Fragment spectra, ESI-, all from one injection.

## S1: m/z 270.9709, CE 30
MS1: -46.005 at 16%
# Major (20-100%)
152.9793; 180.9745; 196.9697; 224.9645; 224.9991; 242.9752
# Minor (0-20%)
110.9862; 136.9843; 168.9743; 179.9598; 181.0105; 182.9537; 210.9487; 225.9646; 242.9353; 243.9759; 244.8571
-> Reads as inorganic or metal-containing ion. Confidence 0.80. Eluted at 6.7 min.

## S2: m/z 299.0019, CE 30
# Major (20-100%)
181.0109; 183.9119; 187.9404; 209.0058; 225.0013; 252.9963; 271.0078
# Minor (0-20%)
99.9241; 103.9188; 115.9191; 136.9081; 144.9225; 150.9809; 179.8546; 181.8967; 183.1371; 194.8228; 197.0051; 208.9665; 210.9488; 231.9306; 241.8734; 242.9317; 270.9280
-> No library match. No formula scored well. Losses from the precursor: CO to 271.0078, CH2O2 to 252.9963, C2H2O3 to 225.0013. Eluted at 6.7 min.

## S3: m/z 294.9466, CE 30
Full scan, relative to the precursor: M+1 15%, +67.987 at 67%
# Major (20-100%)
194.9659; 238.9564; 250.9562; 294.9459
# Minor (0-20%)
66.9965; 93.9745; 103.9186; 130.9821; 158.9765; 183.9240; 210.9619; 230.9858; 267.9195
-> Reads as inorganic or metal-containing ion. Confidence 0.80. Eluted at 6.7 min.

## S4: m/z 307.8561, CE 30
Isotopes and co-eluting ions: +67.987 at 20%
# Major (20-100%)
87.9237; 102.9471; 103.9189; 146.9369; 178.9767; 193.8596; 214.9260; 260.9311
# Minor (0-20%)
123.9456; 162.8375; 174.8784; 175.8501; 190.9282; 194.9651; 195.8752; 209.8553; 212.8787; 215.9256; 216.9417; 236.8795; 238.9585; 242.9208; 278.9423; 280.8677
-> Reads as inorganic or metal-containing ion. Confidence 0.80. Eluted at 6.8 min.

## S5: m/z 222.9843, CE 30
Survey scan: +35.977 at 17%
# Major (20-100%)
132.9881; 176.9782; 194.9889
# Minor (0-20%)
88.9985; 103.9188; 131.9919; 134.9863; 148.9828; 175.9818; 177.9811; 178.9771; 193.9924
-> Reads as inorganic or metal-containing ion. Confidence 0.80. Eluted at 6.7 min.

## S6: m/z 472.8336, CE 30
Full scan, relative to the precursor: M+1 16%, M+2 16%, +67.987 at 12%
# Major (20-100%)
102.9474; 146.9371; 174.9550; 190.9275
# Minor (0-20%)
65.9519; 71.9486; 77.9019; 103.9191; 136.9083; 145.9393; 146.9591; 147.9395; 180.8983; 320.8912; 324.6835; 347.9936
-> Reads as inorganic or metal-containing ion. Confidence 0.80. Eluted at 6.8 min.

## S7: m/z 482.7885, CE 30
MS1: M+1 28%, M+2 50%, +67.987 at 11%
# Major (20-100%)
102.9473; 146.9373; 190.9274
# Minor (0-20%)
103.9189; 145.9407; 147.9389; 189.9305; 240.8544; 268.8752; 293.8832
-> Reads as inorganic or metal-containing ion. Confidence 0.80. Eluted at 6.8 min.

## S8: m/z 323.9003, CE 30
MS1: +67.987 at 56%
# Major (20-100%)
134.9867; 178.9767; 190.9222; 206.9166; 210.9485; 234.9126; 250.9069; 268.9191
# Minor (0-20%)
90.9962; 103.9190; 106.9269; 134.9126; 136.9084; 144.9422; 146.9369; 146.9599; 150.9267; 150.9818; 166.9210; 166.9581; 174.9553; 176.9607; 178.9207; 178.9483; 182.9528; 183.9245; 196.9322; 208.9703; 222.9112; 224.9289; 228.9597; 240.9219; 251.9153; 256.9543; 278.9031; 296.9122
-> Reads as inorganic or metal-containing ion. Confidence 0.80. Eluted at 6.6 min.

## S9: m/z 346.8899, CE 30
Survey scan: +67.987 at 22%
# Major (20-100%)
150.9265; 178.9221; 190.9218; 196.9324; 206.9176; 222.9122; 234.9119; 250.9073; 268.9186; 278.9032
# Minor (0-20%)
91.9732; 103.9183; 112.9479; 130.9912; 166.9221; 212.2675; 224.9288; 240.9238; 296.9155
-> Reads as inorganic or metal-containing ion. Confidence 0.80. Eluted at 6.8 min.

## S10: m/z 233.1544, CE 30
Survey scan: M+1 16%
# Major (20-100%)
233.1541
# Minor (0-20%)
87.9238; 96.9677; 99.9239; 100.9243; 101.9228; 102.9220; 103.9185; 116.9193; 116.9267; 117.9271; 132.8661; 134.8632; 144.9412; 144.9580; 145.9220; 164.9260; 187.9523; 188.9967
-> Reads as inorganic or metal-containing ion. This scan alone may not settle the call. Confidence 0.78. Eluted at 6.7 min.

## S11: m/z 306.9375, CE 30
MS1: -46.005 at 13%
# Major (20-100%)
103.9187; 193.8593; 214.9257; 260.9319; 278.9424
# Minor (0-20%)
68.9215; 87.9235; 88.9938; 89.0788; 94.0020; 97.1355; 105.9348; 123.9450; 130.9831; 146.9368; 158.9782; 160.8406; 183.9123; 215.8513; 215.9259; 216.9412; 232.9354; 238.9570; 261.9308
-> Reads as inorganic or metal-containing ion. Confidence 0.80. Eluted at 6.6 min.

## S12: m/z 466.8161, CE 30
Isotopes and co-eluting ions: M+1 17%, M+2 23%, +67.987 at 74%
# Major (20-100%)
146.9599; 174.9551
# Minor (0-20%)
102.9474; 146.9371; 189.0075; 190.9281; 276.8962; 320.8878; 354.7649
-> Reads as inorganic or metal-containing ion. Confidence 0.80. Eluted at 6.8 min.

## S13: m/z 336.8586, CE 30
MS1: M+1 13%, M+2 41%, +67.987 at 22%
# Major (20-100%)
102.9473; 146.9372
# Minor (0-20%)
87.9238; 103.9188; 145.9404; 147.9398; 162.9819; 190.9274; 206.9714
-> Reads as inorganic or metal-containing ion. Confidence 0.80. Eluted at 6.8 min.

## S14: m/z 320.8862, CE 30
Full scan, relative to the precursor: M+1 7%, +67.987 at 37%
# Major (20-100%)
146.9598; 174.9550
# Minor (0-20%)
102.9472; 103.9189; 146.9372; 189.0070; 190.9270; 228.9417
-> Reads as inorganic or metal-containing ion. Confidence 0.80. Eluted at 6.8 min.

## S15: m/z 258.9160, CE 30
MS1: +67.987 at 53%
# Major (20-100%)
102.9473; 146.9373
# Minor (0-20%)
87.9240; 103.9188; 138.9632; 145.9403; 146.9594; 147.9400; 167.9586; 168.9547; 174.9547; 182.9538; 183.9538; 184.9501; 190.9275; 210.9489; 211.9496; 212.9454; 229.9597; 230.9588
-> Reads as inorganic or metal-containing ion. Confidence 0.80. Eluted at 6.8 min.

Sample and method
Species named by the depositors: Reticulitermes speratus
Acquired on: Q Exactive
Run details: organism: Reticulitermes speratus; sex: male; tissue: Primary king midgut content
